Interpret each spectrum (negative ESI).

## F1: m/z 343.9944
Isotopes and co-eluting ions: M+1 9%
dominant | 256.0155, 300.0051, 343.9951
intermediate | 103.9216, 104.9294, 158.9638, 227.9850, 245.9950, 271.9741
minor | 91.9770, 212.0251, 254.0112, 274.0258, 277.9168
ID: Losses from the precursor: CO2 to 300.0051. Observed at 2.4 min. CE 27.5.

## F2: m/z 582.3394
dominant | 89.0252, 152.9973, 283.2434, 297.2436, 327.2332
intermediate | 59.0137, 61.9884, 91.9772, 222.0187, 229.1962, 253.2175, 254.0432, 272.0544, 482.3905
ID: By mass alone: 59.0137 C2H3O2-. The spectrum may be mixed. Observed at 2.5 min. CE 27.5.

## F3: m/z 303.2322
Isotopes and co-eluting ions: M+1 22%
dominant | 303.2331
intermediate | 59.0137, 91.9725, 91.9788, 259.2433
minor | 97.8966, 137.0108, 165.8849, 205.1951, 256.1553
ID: Lipid FA 20:4 (C20H32O2, [M-H]-); chains and positions are not fixed. Observed at 2.5 min. CE 27.5.

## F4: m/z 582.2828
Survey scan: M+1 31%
dominant | 89.0250 [C3H5O3-], 152.9976 [C3H6O5P-], 283.2432 [C21H31-], 327.2335
intermediate | 59.0139 [C2H3O2-], 61.9885, 91.9768, 224.0701 [C7H15NO5P-], 229.1973 [C17H25-], 253.2186 [C16H29O2-], 254.0453, 297.2445 [C18H33O3-], 391.2712, 582.2860 [C29H45NO9P- (precursor)]
ID: Tentative composition C29H45NO9P-. Estimated probability 0.61. Observed at 2.5 min. CE 27.5.

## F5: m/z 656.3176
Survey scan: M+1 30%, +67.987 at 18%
dominant | 89.0252 [C3H5O3-], 91.9770
intermediate | 57.0686, 59.9576, 112.9869 [C2H2NaO4-], 182.7912, 327.2361 [C22H31O2-]
ID: Tentative composition C30H52NNaO11P-. Another ion of the same compound would help confirm this. Estimated probability 0.78. Observed at 2.6 min. CE 27.5.

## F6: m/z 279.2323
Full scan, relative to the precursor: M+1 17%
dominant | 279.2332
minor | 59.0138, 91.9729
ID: The ion is C18H31O2-. May be an in-source fragment. Observed at 2.6 min. CE 27.5.

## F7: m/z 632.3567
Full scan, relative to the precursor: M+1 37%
dominant | 89.0251 [C3H5O3-]
intermediate | 91.9737, 303.2330 [C20H31O2-]
ID: Tentative composition C31H55NO10P-. Another ion of the same compound would help confirm this. Estimated probability 0.61. Observed at 2.6 min. CE 27.5.

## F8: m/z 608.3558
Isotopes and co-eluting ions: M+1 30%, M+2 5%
dominant | 89.0251 [C3H5O3-]
intermediate | 279.2332 [C18H31O2-]
minor | 504.3095 [C25H47NO7P-]
ID: Tentative composition C29H55NO10P-. Another ion of the same compound would help confirm this. Estimated probability 0.51. Observed at 2.6 min. CE 27.5.

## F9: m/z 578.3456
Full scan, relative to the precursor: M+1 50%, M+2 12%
dominant | 279.2330 [C18H31O2-]
intermediate | 59.0138 [C2H3O2-], 224.0700 [C7H15NO5P-], 504.3101 [C25H47NO7P-]
ID: Probably LPC 18:2, C26H50NO7P, as [M+CH3COO]-. Estimated probability 0.86. Observed at 2.6 min. CE 27.5.

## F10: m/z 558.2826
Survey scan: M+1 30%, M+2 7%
dominant | 303.2333 [C20H31O2-]
intermediate | 91.9768, 152.9972 [C3H6O5P-], 254.0441 [C7H13NO7P-], 259.2434 [C19H31-], 558.2831 [C27H45NO9P- (precursor)]
minor | 222.0188
ID: Ion C27H45NO9P-, likely [M-H]- of C27H46NO9P; structure open. Class: Glycerophospholipids. Estimated probability 0.72. Observed at 2.7 min. CE 27.5.
Ranked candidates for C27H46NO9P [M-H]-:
  CCCCCC=CCC=CCC=CCC=CCCCC(=O)OCC(O)COP(=O)(O)OCC(N)C(=O)OC (in silico) (8%)
  CCCCCC=CCC=CCC=CCC=CCCCC(=O)OC(CO)COP(=O)(O)OCC(N)C(=O)OC (in silico) (7%)
  not listed (85%)

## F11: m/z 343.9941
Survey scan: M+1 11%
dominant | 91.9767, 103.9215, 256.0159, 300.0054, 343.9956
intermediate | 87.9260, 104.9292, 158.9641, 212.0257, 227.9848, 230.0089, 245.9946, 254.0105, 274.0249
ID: Losses from the precursor: CO2 to 300.0054. Observed at 2.8 min. CE 27.5.

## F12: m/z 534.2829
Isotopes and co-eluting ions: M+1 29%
dominant | 279.2330 [C18H31O2-]
intermediate | 152.9972 [C3H6O5P-], 534.2840 [C25H45NO9P- (precursor)]
minor | 254.0441 [C7H13NO7P-]
ID: Ion C25H45NO9P-, likely [M-H]- of C25H46NO9P; structure open. Estimated probability 0.83. Observed at 2.8 min. CE 27.5.
Ranked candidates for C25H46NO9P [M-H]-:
  CCCCCC=CCC=CCCCCCCCC(=O)OCC(O)COP(=O)(O)OCC(N)C(=O)OC (in silico) (14%)
  CCCCCC=CCC=CCCCCCCCC(=O)OC(CO)COP(=O)(O)OCC(N)C(=O)OC (in silico) (4%)
  not listed (82%)

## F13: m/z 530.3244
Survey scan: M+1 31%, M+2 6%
dominant | 305.2489 [C20H33O2-]
intermediate | 224.0701 [C7H15NO5P-]
minor | 530.3254 [C27H49NO7P- (precursor)]
ID: Ion C27H49NO7P-, likely [M-H]- of C27H50NO7P; structure open. Estimated probability 0.96. Observed at 2.9 min. CE 27.5.
Ranked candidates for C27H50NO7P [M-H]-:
  CCCCCCCCC=CCC=CCC=CCCCC(=O)OCC(O)COP(=O)(O)OCCN(C)C (in silico) (12%)
  not listed (88%)

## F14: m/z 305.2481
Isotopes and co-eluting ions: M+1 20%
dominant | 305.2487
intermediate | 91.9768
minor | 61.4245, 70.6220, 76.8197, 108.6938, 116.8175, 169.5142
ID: The ion is C20H33O2-. May be an in-source fragment. Observed at 3.0 min. CE 27.5.

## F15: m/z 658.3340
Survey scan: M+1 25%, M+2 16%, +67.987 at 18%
dominant | 89.0252 [C3H5O3-]
intermediate | 74.0678, 83.0333, 91.9720, 91.9775, 112.9869 [C2H2NaO4-], 117.0148, 181.0904, 250.0073, 329.2487, 403.2656
ID: Tentative composition C30H54NNaO11P-. Another ion of the same compound would help confirm this. Estimated probability 0.71. Observed at 3.0 min. CE 27.5.

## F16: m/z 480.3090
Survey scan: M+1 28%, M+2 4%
dominant | 255.2335 [C16H31O2-]
minor | 224.0700 [C7H15NO5P-]
ID: Ion C23H47NO7P-, likely [M-H]- of C23H48NO7P; structure open. Estimated probability 0.99. Observed at 3.0 min. CE 27.5.
Ranked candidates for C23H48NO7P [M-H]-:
  CCCCCCCCCCCCCCCC(=O)OCC(O)COP(=O)(O)OCCN(C)C (30%)
  not listed (70%)

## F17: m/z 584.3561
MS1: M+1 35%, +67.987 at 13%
dominant | 89.0252 [C3H5O3-]
intermediate | 91.9741, 255.2340 [C16H31O2-], 329.2488, 480.3108 [C23H47NO7P-]
minor | 152.9969 [C3H6O5P-]
ID: Tentative composition C27H55NO10P-. Another ion of the same compound would help confirm this. Estimated probability 0.81. Observed at 3.0 min. CE 27.5.

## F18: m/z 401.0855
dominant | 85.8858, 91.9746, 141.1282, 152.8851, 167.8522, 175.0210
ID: Reads as inorganic or metal-containing ion. Estimated probability 0.65. Observed at 3.1 min. CE 27.5.

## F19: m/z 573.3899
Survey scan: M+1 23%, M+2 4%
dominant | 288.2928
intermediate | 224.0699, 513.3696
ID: Losses from the precursor: C2H4O2 to 513.3696. Ranked ion formulas (unconfirmed): C33H53N2O6- (88% of fragment height). Observed at 3.2 min. CE 27.5.

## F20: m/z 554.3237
dominant | 255.2335 [C16H31O2-], 480.3095
intermediate | 59.0137 [C2H3O2-], 91.9760, 224.0692 [C7H15NO5P-], 242.0806 [C7H17NO6P-], 269.2488 [C17H33O2-]
ID: Tentative composition C29H49NO7P-. Another ion of the same compound would help confirm this. Estimated probability 0.72. Observed at 3.2 min. CE 27.5.

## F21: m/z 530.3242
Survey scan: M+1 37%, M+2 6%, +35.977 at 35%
dominant | 305.2488 [C20H33O2-]
intermediate | 224.0700 [C7H15NO5P-]
minor | 242.0808, 530.3242 [C27H49NO7P- (precursor)]
ID: Ion C27H49NO7P-, likely [M-H]- of C27H50NO7P; structure open. Estimated probability 0.96. Observed at 3.3 min. CE 27.5.
Ranked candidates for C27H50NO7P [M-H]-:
  CCCCCCCCC=CCC=CCC=CCCCC(=O)OCC(O)COP(=O)(O)OCCN(C)C (in silico) (12%)
  not listed (88%)

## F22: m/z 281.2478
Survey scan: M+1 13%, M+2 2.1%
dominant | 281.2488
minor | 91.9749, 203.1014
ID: Tentative composition C18H33O2-. This scan alone may not settle the call. Observed at 3.3 min. CE 27.5.

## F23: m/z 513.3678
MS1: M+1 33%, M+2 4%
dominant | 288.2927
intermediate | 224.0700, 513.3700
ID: Ranked ion formulas (unconfirmed): C24H54N2O7P- (100% of fragment height). Observed at 3.3 min. CE 27.5.

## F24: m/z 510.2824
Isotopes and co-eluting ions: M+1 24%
dominant | 255.2335 [C16H31O2-]
intermediate | 152.9972 [C3H6O5P-], 510.2838 [C23H45NO9P- (precursor)]
minor | 254.0437 [C7H13NO7P-]
ID: Ion C23H45NO9P-, likely [M-H]- of C23H46NO9P; structure open. Estimated probability 0.89. Observed at 3.3 min. CE 27.5.
Ranked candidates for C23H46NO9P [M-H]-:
  CCCCCCCCCCCCCCCC(=O)OCC(O)COP(=O)(O)OCC(N)C(=O)OC (in silico) (16%)
  CCCCCCCCCCCCCCCC(=O)OCC(COP(=O)(O)OCC(N)C(=O)O)OC (in silico) (3%)
  not listed (81%)

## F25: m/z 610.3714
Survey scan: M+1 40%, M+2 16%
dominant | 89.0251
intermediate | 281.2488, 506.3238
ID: Ranked ion formulas (unconfirmed): C29H57NO10P- (100% of fragment height). Assuming C29H57NO10P-: fragments: 506.3238 C25H49NO7P-, 281.2488 C18H33O2-, 89.0251 C3H5O3-. Observed at 3.3 min. CE 27.5.

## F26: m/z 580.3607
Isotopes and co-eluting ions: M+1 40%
dominant | 281.2488 [C18H33O2-], 506.3256 [C25H49NO7P-]
intermediate | 59.0136 [C2H3O2-], 224.0698 [C7H15NO5P-]
ID: Tentatively the lipid LPC 18:1 (C26H52NO7P, [M+CH3COO]-). Estimated probability 0.57. Observed at 3.3 min. CE 27.5.

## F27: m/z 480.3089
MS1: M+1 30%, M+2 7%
dominant | 255.2334 [C16H31O2-]
intermediate | 224.0700 [C7H15NO5P-], 480.3095 [C23H47NO7P- (precursor)]
ID: Ion C23H47NO7P-, likely [M-H]- of C23H48NO7P; structure open. Estimated probability 0.99. Observed at 3.4 min. CE 27.5.
Ranked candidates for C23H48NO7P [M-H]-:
  CCCCCCCCCCCCCCCC(=O)OCC(O)COP(=O)(O)OCCN(C)C (30%)
  not listed (70%)

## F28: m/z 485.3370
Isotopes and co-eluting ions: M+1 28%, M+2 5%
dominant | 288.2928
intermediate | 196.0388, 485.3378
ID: Ranked ion formulas (unconfirmed): C22H50N2O7P- (100% of fragment height). Observed at 3.4 min. CE 27.5.

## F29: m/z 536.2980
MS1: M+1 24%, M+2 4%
dominant | 281.2487 [C18H33O2-]
intermediate | 152.9968 [C3H6O5P-], 536.2991 [C25H47NO9P- (precursor)]
ID: [M-H]- of C25H48NO9P; a weak lead is CCCCCCCCC=CCCCCCCCC(=O)OCC(O)COP(=O)(O)OCC(N)C(=O)OC or something close to it. Estimated probability 0.50. Observed at 3.4 min. CE 27.5.
Ranked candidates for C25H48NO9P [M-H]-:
  CCCCCCCCC=CCCCCCCCC(=O)OCC(O)COP(=O)(O)OCC(N)C(=O)OC (35%)
  CCCCCCCCC=CCCCCCCCC(=O)OC(COC)COP(=O)(O)OCC(N)C(=O)O (8%)
  CCCCCCCCC=CCCCCCCCC(=O)OCC(COC)OP(=O)(O)OCC(N)C(=O)O (7%)
  CCCCCCCCC=CCCCCCCCC(=O)OCC(COP(=O)(O)OCC(N)C(=O)O)OC (5%)
  not listed (45%)

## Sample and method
Sample origin: Mus musculus
Acquired on: Thermo Q Exactive Orbitrap
Treatment: vehicle
Medium: linoleic acid-enriched diet
Material: blood plasma
Sample metadata: sample source: Plasma; diet: LA; chromatography: Reversed phase; Thermo Acclaim C30 (150 x 2.1mm,3um)
Data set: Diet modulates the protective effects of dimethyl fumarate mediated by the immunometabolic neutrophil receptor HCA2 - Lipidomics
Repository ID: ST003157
